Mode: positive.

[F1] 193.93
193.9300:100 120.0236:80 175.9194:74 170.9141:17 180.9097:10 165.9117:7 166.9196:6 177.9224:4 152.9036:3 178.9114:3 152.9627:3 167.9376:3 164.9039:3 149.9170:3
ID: Probably not a sample metabolite as such: iron adduct ion, FeC3H5NO3Cl+. Elutes at 624 s.

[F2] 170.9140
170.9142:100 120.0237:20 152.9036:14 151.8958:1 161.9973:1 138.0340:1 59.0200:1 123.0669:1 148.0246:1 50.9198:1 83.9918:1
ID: Reads as inorganic or metal-containing ion. A better scan would help confirm this. Elutes at 628 s.

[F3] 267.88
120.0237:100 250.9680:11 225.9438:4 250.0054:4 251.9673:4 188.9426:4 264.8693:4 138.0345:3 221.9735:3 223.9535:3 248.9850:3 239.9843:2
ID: Reads as inorganic or metal-containing ion. A better scan would help confirm this. Elutes at 629 s.

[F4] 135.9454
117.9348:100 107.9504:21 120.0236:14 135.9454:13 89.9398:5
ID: Reads as inorganic or metal-containing ion. Elutes at 634 s.

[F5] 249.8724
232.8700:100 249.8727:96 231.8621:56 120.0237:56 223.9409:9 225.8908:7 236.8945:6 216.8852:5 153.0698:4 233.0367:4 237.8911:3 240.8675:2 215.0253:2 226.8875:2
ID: Reads as inorganic or metal-containing ion. Elutes at 635 s.

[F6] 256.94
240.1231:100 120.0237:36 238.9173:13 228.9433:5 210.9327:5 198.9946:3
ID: Reads as inorganic or metal-containing ion. A better scan would help confirm this. Elutes at 637 s.

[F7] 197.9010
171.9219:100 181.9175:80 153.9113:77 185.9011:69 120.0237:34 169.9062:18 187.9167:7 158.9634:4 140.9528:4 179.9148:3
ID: Reads as inorganic or metal-containing ion. Elutes at 639 s.

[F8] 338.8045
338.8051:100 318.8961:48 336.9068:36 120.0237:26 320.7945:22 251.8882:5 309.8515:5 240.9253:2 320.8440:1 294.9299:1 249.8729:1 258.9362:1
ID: Reads as inorganic or metal-containing ion. Elutes at 640 s.

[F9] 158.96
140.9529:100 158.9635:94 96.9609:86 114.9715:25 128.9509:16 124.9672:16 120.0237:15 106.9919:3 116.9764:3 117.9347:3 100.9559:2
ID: Reads as inorganic or metal-containing ion. Elutes at 646 s.

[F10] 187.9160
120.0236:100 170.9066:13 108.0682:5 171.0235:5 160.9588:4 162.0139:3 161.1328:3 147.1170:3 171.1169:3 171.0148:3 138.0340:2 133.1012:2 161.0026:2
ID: Reads as inorganic or metal-containing ion. A better scan would help confirm this. Elutes at 650 s.

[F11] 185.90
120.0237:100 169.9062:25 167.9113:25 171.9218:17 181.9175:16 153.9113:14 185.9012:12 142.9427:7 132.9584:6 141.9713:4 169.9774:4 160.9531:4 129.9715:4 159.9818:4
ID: Reads as inorganic or metal-containing ion. Elutes at 657 s.

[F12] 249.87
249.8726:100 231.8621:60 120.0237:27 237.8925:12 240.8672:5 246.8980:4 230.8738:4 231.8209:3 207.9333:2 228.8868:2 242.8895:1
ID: Reads as inorganic or metal-containing ion. Elutes at 665 s.

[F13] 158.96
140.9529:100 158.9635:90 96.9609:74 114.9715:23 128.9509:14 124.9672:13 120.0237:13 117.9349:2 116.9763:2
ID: Reads as inorganic or metal-containing ion. Elutes at 673 s.

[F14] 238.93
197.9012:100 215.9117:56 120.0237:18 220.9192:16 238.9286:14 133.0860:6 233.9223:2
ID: Reads as inorganic or metal-containing ion. Elutes at 675 s.

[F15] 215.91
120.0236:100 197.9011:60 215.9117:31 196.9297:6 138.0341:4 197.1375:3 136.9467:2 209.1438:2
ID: Reads as inorganic or metal-containing ion. A better scan would help confirm this. Elutes at 686 s.

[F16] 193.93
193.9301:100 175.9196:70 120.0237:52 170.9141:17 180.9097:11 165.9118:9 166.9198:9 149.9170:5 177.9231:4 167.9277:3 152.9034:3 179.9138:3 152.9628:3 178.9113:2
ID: Probably not a sample metabolite as such: iron adduct ion, FeC3H5NO3Cl+. Elutes at 693 s.

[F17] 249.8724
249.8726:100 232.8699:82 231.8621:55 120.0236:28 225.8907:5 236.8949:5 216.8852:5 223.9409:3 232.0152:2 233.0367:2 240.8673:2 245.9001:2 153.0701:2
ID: Reads as inorganic or metal-containing ion. Elutes at 697 s.

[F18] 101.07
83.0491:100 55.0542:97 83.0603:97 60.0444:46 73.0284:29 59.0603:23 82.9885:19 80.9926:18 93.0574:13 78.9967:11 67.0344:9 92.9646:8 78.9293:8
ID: Low-mass fragments fit 83.0603 C4H7N2+, 60.0444 C2H6NO+, 59.0603 C2H7N2+, 55.0542 C4H7+. Elutes at 698 s.

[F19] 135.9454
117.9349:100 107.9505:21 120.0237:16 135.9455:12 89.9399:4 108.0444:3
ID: Reads as inorganic or metal-containing ion. Elutes at 698 s.

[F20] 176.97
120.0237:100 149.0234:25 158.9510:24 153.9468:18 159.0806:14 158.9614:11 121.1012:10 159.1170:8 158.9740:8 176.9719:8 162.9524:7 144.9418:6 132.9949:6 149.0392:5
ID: No confident match or formula. Elutes at 704 s.

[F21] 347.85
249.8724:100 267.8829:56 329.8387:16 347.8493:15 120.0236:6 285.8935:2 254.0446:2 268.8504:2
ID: Reads as inorganic or metal-containing ion. Elutes at 705 s.

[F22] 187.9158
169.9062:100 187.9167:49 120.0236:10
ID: Reads as inorganic or metal-containing ion. Elutes at 708 s.

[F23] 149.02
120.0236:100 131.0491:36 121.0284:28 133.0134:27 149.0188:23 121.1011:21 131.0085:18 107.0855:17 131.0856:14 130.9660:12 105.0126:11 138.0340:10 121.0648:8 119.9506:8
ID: Unknown. Elutes at 718 s.

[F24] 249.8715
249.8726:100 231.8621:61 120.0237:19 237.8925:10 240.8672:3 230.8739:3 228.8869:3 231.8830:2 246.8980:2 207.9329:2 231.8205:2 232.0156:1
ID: Reads as inorganic or metal-containing ion. Elutes at 728 s.

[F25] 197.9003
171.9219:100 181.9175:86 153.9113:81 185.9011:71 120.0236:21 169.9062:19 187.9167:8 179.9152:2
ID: Reads as inorganic or metal-containing ion. Elutes at 729 s.

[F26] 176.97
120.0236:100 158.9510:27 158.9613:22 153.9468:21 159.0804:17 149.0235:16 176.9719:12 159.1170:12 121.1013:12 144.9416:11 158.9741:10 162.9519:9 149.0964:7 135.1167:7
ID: No confident match or formula. Elutes at 736 s.

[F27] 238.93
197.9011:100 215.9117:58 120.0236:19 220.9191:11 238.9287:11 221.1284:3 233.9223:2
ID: Reads as inorganic or metal-containing ion. Elutes at 739 s.

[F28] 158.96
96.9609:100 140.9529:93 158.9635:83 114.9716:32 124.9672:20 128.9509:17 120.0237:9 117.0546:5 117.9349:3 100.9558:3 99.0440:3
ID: Reads as inorganic or metal-containing ion. Elutes at 749 s.

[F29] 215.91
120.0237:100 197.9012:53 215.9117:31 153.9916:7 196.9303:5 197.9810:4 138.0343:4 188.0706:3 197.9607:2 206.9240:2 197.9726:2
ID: Reads as inorganic or metal-containing ion. A better scan would help confirm this. Elutes at 751 s.

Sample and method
Source given for the study: environmental samples
Instrument: LTQ Orbitrap Velos Pro
Health: hydraulic fracturing impacted
Microcosm type: biotic
Material: stream water
Treatment: DBNPA biocide
Time: day 0
Setting: Laurel stream
Title: The impacts of the biocide 2-2-dibromo-3-nitrilopropionamide on microbial community structure and degradation potential in streams impacted by hydraulic fracturing activity
